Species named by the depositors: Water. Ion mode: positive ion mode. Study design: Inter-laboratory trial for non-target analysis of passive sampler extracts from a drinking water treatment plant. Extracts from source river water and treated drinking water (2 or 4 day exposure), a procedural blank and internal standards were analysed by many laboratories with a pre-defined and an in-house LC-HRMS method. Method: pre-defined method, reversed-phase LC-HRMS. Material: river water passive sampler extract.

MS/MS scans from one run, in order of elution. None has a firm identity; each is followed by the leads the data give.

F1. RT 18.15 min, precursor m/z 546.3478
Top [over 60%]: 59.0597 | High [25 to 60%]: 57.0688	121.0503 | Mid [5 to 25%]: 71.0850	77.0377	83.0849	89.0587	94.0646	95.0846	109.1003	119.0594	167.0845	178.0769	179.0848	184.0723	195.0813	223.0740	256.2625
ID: Best ion formula, uncertain: C24H52NO12+. The call may need more than this one scan.

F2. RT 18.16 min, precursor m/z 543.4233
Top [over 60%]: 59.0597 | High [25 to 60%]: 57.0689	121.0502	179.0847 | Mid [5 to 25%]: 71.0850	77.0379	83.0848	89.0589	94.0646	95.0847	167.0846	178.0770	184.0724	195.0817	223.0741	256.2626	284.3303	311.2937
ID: No confident match or formula.

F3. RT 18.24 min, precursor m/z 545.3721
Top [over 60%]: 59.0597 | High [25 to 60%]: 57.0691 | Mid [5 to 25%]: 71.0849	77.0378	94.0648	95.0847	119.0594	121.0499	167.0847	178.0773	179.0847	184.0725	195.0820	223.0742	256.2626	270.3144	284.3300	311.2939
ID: By mass alone: 121.0499 C4H9O4+, 94.0648 C6H8N+.
